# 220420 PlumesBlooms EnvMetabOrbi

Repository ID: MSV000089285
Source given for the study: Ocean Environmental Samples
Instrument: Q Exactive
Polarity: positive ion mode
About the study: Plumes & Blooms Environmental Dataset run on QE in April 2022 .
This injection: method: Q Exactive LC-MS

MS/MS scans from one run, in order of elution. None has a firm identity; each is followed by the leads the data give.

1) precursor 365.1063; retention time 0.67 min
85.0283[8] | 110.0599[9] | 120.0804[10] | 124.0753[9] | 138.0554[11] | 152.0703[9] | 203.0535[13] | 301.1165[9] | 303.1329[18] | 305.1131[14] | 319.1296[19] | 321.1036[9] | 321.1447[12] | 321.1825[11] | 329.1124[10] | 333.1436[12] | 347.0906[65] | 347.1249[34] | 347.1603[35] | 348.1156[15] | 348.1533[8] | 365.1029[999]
Likely metal adduct ion.

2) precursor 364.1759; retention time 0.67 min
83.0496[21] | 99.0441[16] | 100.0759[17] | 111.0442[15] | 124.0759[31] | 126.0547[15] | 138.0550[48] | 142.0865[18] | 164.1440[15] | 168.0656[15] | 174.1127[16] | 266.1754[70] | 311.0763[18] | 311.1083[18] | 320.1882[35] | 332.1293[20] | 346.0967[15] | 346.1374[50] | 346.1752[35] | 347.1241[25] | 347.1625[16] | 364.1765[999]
Best ion formula, uncertain: C19H26NO6+.

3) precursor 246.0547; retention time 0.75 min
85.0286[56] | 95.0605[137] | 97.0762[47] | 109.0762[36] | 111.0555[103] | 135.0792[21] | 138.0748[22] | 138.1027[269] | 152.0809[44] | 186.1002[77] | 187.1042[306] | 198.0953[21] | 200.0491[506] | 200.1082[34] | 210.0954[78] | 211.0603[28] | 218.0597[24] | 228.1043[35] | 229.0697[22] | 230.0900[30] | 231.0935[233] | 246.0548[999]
Mass differences fit CH2O2 to 200.0491. Best ion formula, uncertain: C8H12N3O4S+. This scan alone may not settle the call.

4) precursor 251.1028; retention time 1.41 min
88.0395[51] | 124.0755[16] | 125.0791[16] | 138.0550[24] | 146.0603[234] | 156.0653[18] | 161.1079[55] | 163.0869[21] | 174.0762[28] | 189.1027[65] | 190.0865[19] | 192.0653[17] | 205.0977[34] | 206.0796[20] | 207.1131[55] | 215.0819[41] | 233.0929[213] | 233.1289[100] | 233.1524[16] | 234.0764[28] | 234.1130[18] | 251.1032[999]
Mass differences fit H2O to 233.0929, 2 H2O to 215.0819, CO2 to 207.1131, CH2O2 to 205.0977. Ion formula C12H15N2O4+; adduct and structure open. This scan alone may not settle the call.

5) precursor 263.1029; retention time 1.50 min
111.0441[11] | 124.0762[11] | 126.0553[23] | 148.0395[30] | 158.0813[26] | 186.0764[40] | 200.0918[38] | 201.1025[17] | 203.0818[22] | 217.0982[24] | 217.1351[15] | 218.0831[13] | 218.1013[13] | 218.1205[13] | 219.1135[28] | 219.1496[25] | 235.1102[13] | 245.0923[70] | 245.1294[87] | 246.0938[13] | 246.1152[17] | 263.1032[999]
Mass differences fit H2O to 245.0923, CO2 to 219.1135, CH2O2 to 217.0982, C2H4O2 to 203.0818. Best ion formula, uncertain: C13H15N2O4+. May be an in-source fragment.

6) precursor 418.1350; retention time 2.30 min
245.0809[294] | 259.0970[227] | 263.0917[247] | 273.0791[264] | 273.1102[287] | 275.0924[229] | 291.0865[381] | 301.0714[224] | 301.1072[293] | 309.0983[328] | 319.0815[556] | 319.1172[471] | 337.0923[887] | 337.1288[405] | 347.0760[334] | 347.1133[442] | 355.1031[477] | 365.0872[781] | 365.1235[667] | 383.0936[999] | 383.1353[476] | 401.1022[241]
Best ion formula, uncertain: C17H24NO11+.

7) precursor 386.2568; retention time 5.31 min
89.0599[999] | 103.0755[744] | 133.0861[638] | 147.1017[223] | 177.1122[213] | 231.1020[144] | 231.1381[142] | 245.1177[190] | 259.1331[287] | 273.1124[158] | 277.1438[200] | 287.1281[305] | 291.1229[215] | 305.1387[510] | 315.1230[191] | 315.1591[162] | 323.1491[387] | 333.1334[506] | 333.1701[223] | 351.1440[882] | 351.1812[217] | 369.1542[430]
Low-mass fragments fit 147.1017 C7H15O3+, 133.0861 C6H13O3+, 103.0755 C5H11O2+, 89.0599 C4H9O2+.

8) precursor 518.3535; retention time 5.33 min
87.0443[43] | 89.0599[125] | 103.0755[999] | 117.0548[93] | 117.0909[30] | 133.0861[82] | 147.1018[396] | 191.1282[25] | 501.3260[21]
Likely formula C23H48O11 ([M+NH4]+, ion C23H52NO11+).
Ranked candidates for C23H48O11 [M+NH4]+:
0.10 CCOCCOCCOCCOCCOCCOCCOCCOCCOCCOCCOC
0.09 COCCOCCOCCOCCCOCCOCCOCCOCCOCCOCCOC (in silico)
0.81 something else

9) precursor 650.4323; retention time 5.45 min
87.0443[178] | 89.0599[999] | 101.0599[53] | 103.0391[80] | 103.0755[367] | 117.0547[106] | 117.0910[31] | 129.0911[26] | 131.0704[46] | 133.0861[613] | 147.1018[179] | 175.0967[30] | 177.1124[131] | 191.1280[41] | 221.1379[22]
Likely formula C29H60O14 ([M+NH4]+, ion C29H64NO14+). Likely class: Organooxygen compounds.
Ranked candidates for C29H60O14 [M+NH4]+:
0.30 CCOCCOCCOCCOCCOCCOCCOCCOCCOCCOCCOCCOCCOCCOC
0.70 something else

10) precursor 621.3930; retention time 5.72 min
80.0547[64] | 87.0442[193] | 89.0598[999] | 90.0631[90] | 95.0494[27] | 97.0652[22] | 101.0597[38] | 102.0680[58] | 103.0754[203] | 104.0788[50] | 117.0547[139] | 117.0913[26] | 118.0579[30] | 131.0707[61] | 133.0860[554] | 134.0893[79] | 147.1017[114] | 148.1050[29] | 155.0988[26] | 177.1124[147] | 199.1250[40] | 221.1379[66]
Low-mass fragments fit 133.0860 C6H13O3+, 117.0547 C5H9O3+, 103.0754 C5H11O2+, 89.0598 C4H9O2+, 87.0442 C4H7O2+. Formula candidates: C35H58O7P+, score 0.22.

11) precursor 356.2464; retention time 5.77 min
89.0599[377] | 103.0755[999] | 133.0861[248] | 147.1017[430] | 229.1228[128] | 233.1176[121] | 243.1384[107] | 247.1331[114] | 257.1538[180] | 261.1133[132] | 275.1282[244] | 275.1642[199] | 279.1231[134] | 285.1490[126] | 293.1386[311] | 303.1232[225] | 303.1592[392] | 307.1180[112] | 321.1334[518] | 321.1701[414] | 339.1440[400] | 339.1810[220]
Low-mass fragments fit 147.1017 C7H15O3+, 133.0861 C6H13O3+, 103.0755 C5H11O2+, 89.0599 C4H9O2+.

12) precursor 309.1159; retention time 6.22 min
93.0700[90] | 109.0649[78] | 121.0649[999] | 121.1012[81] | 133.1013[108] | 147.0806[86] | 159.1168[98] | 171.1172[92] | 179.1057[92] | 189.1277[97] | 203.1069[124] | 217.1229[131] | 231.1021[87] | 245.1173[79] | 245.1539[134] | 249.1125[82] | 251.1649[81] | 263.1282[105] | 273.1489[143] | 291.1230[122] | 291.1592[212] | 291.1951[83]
Low-mass fragments fit 171.1172 C13H15+, 159.1168 C12H15+, 133.1013 C10H13+, 121.0649 C8H9O+, 93.0700 C7H9+. Formula candidates: C16H21O4S+, score 0.08.

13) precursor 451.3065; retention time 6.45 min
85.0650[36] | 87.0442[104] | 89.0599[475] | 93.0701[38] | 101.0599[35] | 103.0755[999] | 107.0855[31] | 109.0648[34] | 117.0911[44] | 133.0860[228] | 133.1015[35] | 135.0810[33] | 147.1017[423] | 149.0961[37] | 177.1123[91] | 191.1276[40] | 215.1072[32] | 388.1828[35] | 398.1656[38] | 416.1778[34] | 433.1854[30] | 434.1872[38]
Low-mass fragments fit 147.1017 C7H15O3+, 133.0860 C6H13O3+, 103.0755 C5H11O2+, 89.0599 C4H9O2+, 87.0442 C4H7O2+. Formula candidates: C26H43O6+, score 0.49.

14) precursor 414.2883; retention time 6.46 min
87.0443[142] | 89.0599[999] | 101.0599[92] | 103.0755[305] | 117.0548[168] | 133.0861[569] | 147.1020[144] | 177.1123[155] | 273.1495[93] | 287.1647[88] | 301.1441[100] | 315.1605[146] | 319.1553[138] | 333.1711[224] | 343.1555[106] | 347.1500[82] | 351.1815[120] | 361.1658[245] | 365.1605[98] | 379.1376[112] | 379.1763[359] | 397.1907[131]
Low-mass fragments fit 147.1020 C7H15O3+, 133.0861 C6H13O3+, 117.0548 C5H9O3+, 103.0755 C5H11O2+, 89.0599 C4H9O2+.

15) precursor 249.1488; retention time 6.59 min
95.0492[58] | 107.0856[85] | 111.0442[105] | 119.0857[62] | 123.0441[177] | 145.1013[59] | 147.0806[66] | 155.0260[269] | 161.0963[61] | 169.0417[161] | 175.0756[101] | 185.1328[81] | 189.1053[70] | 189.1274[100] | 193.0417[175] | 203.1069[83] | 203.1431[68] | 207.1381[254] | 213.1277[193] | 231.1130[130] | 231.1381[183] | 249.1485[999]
Mass differences fit H2O to 231.1381, 2 H2O to 213.1277, C2H2O to 207.1381, C2H4O2 to 189.1274. Likely formula C15H20O3 ([M+H]+, ion C15H21O3+).

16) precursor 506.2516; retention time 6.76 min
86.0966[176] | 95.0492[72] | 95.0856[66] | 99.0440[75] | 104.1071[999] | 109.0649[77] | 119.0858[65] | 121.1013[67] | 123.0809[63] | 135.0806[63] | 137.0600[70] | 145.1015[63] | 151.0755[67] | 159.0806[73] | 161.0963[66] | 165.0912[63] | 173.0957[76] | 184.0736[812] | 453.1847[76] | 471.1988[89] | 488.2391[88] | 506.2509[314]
Low-mass fragments fit 109.0649 C7H9O+, 104.1071 C5H14NO+, 99.0440 C5H7O2+, 95.0492 C6H7O+, 86.0966 C5H12N+. Formula candidates: C28H37NNaO6+, score 0.42.

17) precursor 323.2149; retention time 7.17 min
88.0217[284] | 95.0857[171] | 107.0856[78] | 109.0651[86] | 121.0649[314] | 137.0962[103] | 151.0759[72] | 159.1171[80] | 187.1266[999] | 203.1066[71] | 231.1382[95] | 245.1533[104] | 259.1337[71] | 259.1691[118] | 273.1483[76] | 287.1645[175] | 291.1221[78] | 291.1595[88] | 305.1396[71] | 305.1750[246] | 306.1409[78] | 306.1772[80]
Low-mass fragments fit 159.1171 C12H15+, 137.0962 C9H13O+, 121.0649 C8H9O+, 109.0651 C7H9O+, 95.0857 C7H11+.

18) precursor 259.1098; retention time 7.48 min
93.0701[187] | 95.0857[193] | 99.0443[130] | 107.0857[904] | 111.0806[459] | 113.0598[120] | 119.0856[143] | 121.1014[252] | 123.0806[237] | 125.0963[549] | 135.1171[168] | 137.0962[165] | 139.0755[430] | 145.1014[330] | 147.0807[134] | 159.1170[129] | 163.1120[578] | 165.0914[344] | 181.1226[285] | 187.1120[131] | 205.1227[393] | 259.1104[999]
Low-mass fragments fit 163.1120 C11H15O+, 139.0755 C8H11O2+, 125.0963 C8H13O+, 111.0806 C7H11O+, 107.0857 C8H11+. Formula candidates: C12H20O4P+, score 0.75; C13H20ClO3+, score 0.18.

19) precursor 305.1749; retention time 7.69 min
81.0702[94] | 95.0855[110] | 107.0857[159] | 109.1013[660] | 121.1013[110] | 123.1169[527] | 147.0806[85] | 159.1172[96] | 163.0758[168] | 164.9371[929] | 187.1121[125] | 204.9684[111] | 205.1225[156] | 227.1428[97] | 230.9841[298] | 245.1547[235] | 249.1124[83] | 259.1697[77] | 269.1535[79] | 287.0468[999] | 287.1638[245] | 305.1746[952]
Mass differences fit H2O to 287.1638, C2H4O2 to 245.1547. Ion formula C18H25O4+; adduct and structure open.

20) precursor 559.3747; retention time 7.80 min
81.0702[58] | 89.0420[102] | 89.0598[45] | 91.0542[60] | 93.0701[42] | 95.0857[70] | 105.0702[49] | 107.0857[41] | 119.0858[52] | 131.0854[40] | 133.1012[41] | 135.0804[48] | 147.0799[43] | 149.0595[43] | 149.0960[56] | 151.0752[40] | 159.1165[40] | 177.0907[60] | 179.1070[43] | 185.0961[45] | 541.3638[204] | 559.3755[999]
Mass differences fit H2O to 541.3638. Low-mass fragments fit 149.0960 C10H13O+, 119.0858 C9H11+, 95.0857 C7H11+, 91.0542 C7H7+, 81.0702 C6H9+.

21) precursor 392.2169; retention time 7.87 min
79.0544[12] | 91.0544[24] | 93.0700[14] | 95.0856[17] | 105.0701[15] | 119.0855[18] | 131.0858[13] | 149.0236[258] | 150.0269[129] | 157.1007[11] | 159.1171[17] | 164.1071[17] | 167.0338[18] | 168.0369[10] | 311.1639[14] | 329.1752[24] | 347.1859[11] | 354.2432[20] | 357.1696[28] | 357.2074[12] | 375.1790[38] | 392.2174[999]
Low-mass fragments fit 164.1071 C10H14NO+, 159.1171 C12H15+, 119.0855 C9H11+, 95.0856 C7H11+, 91.0544 C7H7+.

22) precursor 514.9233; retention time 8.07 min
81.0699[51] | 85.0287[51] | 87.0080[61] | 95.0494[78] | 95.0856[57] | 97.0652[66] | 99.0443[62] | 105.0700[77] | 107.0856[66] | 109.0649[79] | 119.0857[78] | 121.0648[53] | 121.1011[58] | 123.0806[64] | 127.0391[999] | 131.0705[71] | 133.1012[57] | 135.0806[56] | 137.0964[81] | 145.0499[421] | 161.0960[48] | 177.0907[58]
Low-mass fragments fit 145.0499 C6H9O4+, 137.0964 C9H13O+, 127.0391 C6H7O3+, 119.0857 C9H11+, 109.0649 C7H9O+.
